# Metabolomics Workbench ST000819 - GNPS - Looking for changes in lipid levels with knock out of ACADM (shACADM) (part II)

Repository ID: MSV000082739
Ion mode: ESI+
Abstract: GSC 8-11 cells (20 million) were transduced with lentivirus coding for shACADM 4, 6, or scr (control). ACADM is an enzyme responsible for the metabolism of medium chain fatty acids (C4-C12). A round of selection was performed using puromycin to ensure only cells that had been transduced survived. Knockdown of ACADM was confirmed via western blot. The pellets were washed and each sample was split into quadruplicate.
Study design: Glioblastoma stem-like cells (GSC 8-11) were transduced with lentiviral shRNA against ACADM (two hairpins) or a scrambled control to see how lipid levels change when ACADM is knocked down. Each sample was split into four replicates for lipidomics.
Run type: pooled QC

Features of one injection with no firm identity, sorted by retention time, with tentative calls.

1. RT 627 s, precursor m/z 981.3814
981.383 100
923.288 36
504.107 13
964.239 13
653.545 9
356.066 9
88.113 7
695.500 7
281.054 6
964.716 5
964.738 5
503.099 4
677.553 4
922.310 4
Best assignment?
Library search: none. No formula scored well. Neutral losses: C3H9N to 922.310. Small ions: 88.113 C5H14N+.

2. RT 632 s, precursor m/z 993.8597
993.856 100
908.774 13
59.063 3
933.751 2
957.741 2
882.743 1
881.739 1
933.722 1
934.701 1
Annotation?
Ion formula probably C63H113N2O6+. Another ion of the same compound would help confirm this.
Peak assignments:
881.739 C55H97N2O6+
908.774 C58H102NO6+
993.856 C63H113N2O6+ precursor

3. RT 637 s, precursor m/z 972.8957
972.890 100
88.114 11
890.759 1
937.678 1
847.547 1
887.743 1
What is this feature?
Ion formula probably C62H118NO6+. A better scan would help confirm this.

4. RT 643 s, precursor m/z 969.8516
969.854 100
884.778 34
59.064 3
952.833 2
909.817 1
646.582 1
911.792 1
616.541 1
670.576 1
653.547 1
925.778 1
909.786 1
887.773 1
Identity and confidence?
Ion formula probably C61H113N2O6+. Another ion of the same compound would help confirm this.

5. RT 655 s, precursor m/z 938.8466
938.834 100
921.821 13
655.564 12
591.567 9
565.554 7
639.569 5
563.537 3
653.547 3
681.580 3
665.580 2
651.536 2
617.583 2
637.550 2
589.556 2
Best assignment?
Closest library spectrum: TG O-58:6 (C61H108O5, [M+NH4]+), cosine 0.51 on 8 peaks; too weak to name it. No formula scored well. Neutral losses: NH3 to 921.821.

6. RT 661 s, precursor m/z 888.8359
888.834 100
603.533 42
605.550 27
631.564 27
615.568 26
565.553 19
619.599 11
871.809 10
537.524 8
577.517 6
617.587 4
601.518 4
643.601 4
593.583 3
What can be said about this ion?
Likely formula C57H106O5 ([M+NH4]+, ion C57H110NO5+).
Peak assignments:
537.524 C35H69O3+
565.553 C37H73O3+
577.517 C37H69O4+
603.533 C39H71O4+
605.550 C39H73O4+
615.568 C41H75O3+
617.587 C41H77O3+
631.564 C41H75O4+
643.601 C43H79O3+
871.809 C57H107O5+
888.834 C57H110NO5+ precursor

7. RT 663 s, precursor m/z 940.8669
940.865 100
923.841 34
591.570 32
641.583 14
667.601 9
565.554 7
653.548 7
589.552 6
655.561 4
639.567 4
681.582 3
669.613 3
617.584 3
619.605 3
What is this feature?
Ion formula probably C61H114NO5+.
Peak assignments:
565.554 C37H73O3+
589.552 C39H73O3+
591.570 C39H75O3+
617.584 C41H77O3+
641.583 C43H77O3+
667.601 C45H79O3+
923.841 C61H111O5+
940.865 C61H114NO5+ precursor

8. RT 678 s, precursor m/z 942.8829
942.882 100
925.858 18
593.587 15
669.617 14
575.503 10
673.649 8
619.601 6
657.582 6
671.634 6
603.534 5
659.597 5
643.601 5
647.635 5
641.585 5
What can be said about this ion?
Ion formula probably C61H116NO5+. Another ion of the same compound would help confirm this.
Peak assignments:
575.503 C37H67O4+
593.587 C39H77O3+
603.534 C39H71O4+
619.601 C41H79O3+
641.585 C43H77O3+
643.601 C43H79O3+
647.635 C43H83O3+
657.582 C43H77O4+
659.597 C43H79O4+
669.617 C45H81O3+
671.634 C45H83O3+
673.649 C45H85O3+
925.858 C61H113O5+
942.882 C61H116NO5+ precursor

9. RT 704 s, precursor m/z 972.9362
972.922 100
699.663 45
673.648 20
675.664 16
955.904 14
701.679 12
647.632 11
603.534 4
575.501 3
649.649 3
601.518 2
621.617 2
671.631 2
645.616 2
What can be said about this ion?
Ion formula probably C63H122NO5+. Another ion of the same compound would help confirm this.
Peak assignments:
575.501 C37H67O4+
603.534 C39H71O4+
621.617 C41H81O3+
647.632 C43H83O3+
649.649 C43H85O3+
671.631 C45H83O3+
673.648 C45H85O3+
675.664 C45H87O3+
699.663 C47H87O3+
701.679 C47H89O3+
955.904 C63H119O5+
972.922 C63H122NO5+ precursor

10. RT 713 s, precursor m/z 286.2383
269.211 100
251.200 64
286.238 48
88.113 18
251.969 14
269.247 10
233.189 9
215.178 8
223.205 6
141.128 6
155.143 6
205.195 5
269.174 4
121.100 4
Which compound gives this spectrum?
Ion formula probably C16H32NO3+.
Peak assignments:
121.100 C9H13+
141.128 C9H17O+
155.143 C10H19O+
205.195 C15H25+
223.205 C15H27O+
233.189 C16H25O+
251.200 C16H27O2+
269.211 C16H29O3+
286.238 C16H32NO3+ precursor

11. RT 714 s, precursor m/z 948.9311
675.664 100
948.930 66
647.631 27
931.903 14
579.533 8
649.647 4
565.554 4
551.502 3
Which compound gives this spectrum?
Ion formula probably C61H122NO5+.
Peak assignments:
579.533 C37H71O4+
647.631 C43H83O3+
649.647 C43H85O3+
675.664 C45H87O3+
931.903 C61H119O5+
948.930 C61H122NO5+ precursor

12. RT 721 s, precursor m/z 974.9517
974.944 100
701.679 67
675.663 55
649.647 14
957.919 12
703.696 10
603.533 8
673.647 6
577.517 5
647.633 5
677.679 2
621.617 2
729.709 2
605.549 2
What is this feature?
Ion formula probably C63H124NO5+.
Peak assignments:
577.517 C37H69O4+
647.633 C43H83O3+
649.647 C43H85O3+
673.647 C45H85O3+
675.663 C45H87O3+
701.679 C47H89O3+
703.696 C47H91O3+
957.919 C63H121O5+
974.944 C63H124NO5+ precursor

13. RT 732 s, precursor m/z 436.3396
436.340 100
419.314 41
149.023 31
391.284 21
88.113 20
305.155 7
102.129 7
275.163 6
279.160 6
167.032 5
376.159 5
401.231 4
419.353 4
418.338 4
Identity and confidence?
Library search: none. No formula scored well. Neutral losses: NH3 to 419.314, C2H7N to 391.284. Small ions: 102.129 C6H16N+, 88.113 C5H14N+.

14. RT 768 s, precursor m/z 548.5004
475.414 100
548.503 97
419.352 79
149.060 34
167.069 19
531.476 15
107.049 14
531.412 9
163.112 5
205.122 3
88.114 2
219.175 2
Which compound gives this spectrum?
[M+NH4]+ of C35H62O3; probably Irganox 1076, CCCCCCCCCCCCCCCCCCOC(=O)CCc1cc(C(C)(C)C)c(O)c(C(C)(C)C)c1 or a near isomer.
Candidates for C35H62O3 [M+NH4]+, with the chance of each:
Irganox 1076, CCCCCCCCCCCCCCCCCCOC(=O)CCc1cc(C(C)(C)C)c(O)c(C(C)(C)C)c1: 0.39
octadecyl 3-(2,3-ditert-butyl-4-hydroxyphenyl)propanoate, CCCCCCCCCCCCCCCCCCOC(=O)CCc1ccc(O)c(C(C)(C)C)c1C(C)(C)C: 0.03
other: 0.58
Peak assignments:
107.049 C7H7O+
149.060 C9H9O2+
163.112 C11H15O+
167.069 C9H11O3+
419.352 C27H47O3+
475.414 C31H55O3+
531.476 C35H63O3+
548.503 C35H66NO3+ precursor

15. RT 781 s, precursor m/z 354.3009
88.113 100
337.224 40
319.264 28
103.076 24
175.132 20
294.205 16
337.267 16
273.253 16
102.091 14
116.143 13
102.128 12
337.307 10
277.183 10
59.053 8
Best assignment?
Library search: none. No formula scored well. Neutral losses: H2O + NH3 to 319.264. Small ions: 116.143 C7H18N+, 103.076 C5H11O2+, 102.128 C6H16N+.

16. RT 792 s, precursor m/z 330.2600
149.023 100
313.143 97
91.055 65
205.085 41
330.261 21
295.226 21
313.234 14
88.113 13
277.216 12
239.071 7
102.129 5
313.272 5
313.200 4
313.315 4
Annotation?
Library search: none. No formula scored well. Neutral losses: NH3 to 313.234. Small ions: 102.129 C6H16N+, 91.055 C7H7+. Possible markers: 91.055 (benzyl or tropylium).

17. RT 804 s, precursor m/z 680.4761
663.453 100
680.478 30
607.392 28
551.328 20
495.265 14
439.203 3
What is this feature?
[M+NH4]+ of C42H63O4P; probably Tris(2,4-di-tert-butylphenyl)phosphate, CC(C)(C)c1ccc(OP(=O)(Oc2ccc(C(C)(C)C)cc2C(C)(C)C)Oc2ccc(C(C)(C)C)cc2C(C)(C)C)c(C(C)(C)C)c1 or a near isomer. Likely class: Organic phosphoric acids and derivatives.
Candidates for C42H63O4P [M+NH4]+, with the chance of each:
Tris(2,4-di-tert-butylphenyl)phosphate, CC(C)(C)c1ccc(OP(=O)(Oc2ccc(C(C)(C)C)cc2C(C)(C)C)Oc2ccc(C(C)(C)C)cc2C(C)(C)C)c(C(C)(C)C)c1: 0.36
tris(3,5-ditert-butylphenyl) phosphate, CC(C)(C)c1cc(OP(=O)(Oc2cc(C(C)(C)C)cc(C(C)(C)C)c2)Oc2cc(C(C)(C)C)cc(C(C)(C)C)c2)cc(C(C)(C)C)c1: 0.04
other: 0.60
Peak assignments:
495.265 C30H40O4P+
551.328 C34H48O4P+
607.392 C38H56O4P+
663.453 C42H64O4P+
680.478 C42H67NO4P+ precursor

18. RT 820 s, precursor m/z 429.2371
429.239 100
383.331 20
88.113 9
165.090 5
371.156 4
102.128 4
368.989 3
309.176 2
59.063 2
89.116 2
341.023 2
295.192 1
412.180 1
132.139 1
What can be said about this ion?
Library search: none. No formula scored well. Small ions: 102.128 C6H16N+, 88.113 C5H14N+.

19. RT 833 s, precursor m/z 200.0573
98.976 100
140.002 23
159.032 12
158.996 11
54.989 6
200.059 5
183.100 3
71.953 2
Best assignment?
Reads as calcium adduct ion (CaC7H14NO3+).

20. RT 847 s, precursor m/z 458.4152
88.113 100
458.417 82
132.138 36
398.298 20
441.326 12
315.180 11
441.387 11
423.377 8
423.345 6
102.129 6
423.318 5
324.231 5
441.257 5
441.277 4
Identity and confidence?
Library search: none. No formula scored well. Small ions: 132.138 C7H18NO+, 88.113 C5H14N+.

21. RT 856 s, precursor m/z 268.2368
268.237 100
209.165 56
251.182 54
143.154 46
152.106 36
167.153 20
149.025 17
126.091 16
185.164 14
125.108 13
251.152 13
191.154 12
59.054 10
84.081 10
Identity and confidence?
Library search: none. No formula scored well. Small ions: 143.154 C8H19N2+, 84.081 C5H10N+. Possible markers: 84.081 (lysine or pipecolate immonium).

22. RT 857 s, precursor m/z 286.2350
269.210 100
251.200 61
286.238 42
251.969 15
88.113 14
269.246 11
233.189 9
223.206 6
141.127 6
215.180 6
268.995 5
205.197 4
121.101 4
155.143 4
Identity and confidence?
Ion formula probably C16H32NO3+. A better scan would help confirm this.
Peak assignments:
88.113 C5H14N+
121.101 C9H13+
141.127 C9H17O+
155.143 C10H19O+
215.180 C16H23+
223.206 C15H27O+
233.189 C16H25O+
251.200 C16H27O2+
269.210 C16H29O3+
286.238 C16H32NO3+ precursor

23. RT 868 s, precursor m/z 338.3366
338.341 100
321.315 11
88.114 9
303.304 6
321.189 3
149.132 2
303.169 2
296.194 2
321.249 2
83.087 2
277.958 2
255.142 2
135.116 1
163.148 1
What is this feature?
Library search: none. No formula scored well. Small ions: 135.116 C10H15+.

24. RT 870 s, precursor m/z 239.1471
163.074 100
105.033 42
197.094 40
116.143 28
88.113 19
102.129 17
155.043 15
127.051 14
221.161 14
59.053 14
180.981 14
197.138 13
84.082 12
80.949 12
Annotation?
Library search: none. No formula scored well. Small ions: 116.143 C7H18N+, 84.082 C5H10N+.

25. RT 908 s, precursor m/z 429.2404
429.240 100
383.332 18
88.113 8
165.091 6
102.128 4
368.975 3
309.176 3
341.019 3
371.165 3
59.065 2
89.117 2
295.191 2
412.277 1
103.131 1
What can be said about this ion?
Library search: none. No formula scored well. Small ions: 102.128 C6H16N+, 88.113 C5H14N+.

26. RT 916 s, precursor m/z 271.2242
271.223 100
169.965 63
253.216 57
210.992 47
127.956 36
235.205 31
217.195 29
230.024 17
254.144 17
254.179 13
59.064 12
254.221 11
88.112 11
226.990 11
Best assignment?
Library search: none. No formula scored well.

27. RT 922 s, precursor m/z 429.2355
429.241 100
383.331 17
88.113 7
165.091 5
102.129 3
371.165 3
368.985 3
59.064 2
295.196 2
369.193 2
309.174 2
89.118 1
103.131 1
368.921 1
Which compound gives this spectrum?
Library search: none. No formula scored well. Small ions: 102.129 C6H16N+, 88.113 C5H14N+.

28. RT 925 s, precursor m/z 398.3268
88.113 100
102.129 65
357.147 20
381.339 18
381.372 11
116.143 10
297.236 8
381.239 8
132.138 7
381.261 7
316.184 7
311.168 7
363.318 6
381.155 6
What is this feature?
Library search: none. Formula candidates: C23H44NO4+ (35% of fragment height). Small ions: 132.138 C7H18NO+, 116.143 C7H18N+, 102.129 C6H16N+, 88.113 C5H14N+.

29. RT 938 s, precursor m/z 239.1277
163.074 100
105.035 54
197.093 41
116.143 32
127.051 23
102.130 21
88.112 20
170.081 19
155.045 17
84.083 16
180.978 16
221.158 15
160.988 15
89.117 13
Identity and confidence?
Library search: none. No formula scored well. Small ions: 88.112 C5H14N+.
